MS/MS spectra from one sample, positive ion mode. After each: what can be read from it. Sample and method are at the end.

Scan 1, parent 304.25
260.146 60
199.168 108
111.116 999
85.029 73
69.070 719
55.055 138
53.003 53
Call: Small ions: 111.116 C8H15+, 85.029 C4H5O2+, 69.070 C5H9+. Observed at 618 s.

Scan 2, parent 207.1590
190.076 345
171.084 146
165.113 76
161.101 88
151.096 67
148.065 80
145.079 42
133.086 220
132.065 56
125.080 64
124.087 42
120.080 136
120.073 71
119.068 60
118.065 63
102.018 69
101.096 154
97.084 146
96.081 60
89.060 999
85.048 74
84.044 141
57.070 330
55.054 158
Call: Small ions: 165.113 C8H13N4+, 133.086 C6H13O3+, 118.065 C8H8N+, 101.096 C6H13O+, 96.081 C6H10N+, 89.060 C4H9O2+, 57.070 C4H9+. Observed at 618 s.

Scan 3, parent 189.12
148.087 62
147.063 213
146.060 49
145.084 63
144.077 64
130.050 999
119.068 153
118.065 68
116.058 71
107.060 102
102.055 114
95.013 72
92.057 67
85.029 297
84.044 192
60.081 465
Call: Small ions: 144.077 C5H10N3O2+, 60.081 C3H10N+. Observed at 618 s.

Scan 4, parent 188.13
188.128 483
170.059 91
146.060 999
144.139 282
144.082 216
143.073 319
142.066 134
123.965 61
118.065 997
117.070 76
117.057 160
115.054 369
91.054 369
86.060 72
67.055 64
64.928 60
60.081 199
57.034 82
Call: Small ions: 118.065 C8H8N+, 117.070 C9H9+, 115.054 C9H7+, 67.055 C5H7+, 60.081 C3H10N+, 57.034 C3H5O+. Observed at 619 s.

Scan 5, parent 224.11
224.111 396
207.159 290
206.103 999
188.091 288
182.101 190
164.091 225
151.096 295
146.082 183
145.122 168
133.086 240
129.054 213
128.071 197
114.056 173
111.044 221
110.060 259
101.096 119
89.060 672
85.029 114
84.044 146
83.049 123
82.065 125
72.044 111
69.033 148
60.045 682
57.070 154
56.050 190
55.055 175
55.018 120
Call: Small ions: 110.060 C6H8NO+, 84.044 C4H6NO+, 83.049 C5H7O+, 82.065 C5H8N+, 72.044 C3H6NO+, 69.033 C4H5O+, 60.045 C2H6NO+, 57.070 C4H9+, 56.050 C3H6N+, 55.018 C3H3O+. Observed at 619 s.

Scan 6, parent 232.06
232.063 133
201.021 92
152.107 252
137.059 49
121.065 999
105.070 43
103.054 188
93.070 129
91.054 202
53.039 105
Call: Small ions: 121.065 C8H9O+, 103.054 C8H7+, 93.070 C7H9+, 91.054 C7H7+, 53.039 C4H5+. Observed at 619 s.

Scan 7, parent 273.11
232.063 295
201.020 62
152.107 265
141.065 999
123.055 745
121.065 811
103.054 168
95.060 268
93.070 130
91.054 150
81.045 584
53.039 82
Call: Small ions: 152.107 C9H14NO+, 141.065 C6H9N2O2+, 123.055 C6H7N2O+, 121.065 C8H9O+, 95.060 C5H7N2+, 93.070 C7H9+, 91.054 C7H7+, 81.045 C4H5N2+. Observed at 620 s.

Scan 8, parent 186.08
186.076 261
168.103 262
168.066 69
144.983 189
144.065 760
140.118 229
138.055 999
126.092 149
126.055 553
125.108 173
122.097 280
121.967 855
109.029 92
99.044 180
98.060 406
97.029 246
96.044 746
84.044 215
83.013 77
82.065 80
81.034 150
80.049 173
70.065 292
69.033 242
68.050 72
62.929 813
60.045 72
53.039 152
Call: Small ions: 125.108 C7H13N2+, 82.065 C5H8N+, 80.049 C5H6N+, 70.065 C4H8N+, 68.050 C4H6N+, 53.039 C4H5+. Observed at 620 s.

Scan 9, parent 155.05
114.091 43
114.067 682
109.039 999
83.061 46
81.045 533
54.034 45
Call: Small ions: 81.045 C4H5N2+. Observed at 620 s.

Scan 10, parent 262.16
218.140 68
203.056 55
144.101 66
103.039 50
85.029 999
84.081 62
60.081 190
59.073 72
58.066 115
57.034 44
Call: Small ions: 85.029 C4H5O2+, 84.081 C5H10N+, 60.081 C3H10N+, 58.066 C3H8N+. Observed at 620 s.

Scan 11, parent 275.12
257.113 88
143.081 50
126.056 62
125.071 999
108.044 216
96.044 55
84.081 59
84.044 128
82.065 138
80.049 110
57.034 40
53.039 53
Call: Small ions: 125.071 C6H9N2O+, 108.044 C6H6NO+, 96.044 C5H6NO+, 84.081 C5H10N+, 84.044 C4H6NO+, 82.065 C5H8N+, 80.049 C5H6N+, 53.039 C4H5+. Observed at 621 s.

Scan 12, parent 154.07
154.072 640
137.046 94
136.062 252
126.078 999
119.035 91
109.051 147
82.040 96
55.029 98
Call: Small ions: 55.029 C2H3N2+. Observed at 622 s.

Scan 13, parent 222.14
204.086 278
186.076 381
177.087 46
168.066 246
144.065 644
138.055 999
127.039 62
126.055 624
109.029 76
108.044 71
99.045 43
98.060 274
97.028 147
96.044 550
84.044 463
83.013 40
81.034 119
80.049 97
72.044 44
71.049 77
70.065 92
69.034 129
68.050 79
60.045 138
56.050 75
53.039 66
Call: Unknown. Observed at 622 s.

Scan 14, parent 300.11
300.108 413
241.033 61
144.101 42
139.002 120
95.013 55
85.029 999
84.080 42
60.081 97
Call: Small ions: 95.013 C5H3O2+, 85.029 C4H5O2+, 60.081 C3H10N+. Observed at 623 s.

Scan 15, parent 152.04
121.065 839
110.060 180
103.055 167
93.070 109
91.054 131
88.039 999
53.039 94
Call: Small ions: 103.055 C8H7+, 91.054 C7H7+. Observed at 623 s.

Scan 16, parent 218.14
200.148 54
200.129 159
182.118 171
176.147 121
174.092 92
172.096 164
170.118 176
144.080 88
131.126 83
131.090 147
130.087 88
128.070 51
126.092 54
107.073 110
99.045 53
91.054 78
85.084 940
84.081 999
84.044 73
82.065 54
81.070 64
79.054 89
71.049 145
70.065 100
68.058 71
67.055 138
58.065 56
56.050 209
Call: Small ions: 170.118 C9H16NO2+, 130.087 C6H12NO2+, 126.092 C7H12NO+, 84.081 C5H10N+, 84.044 C4H6NO+, 82.065 C5H8N+, 81.070 C6H9+, 71.049 C4H7O+, 70.065 C4H8N+, 67.055 C5H7+, 58.065 C3H8N+, 56.050 C3H6N+. Observed at 624 s.

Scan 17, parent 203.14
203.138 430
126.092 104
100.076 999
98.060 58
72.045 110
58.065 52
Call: Small ions: 126.092 C7H12NO+, 100.076 C5H10NO+, 98.060 C5H8NO+, 72.045 C3H6NO+, 58.065 C3H8N+. Observed at 624 s.

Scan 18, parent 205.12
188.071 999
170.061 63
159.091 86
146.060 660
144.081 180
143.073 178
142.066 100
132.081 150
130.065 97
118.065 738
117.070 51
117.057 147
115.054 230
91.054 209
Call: Small ions: 132.081 C9H10N+, 130.065 C9H8N+. Observed at 625 s.

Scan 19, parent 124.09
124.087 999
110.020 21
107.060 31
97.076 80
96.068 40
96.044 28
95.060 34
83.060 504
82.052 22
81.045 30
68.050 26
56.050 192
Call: Unassigned. Observed at 625 s.

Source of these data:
Organism or sample type: Homo sapiens
MS platform: Q Exactive
This injection: extract: chloroform/methanol/water (1:3:1); material: urine; method: pHILIC, Q Exactive, positive mode MS/MS; clinical group: resistant hypertension patients; smoking: NonSmoker
Dataset: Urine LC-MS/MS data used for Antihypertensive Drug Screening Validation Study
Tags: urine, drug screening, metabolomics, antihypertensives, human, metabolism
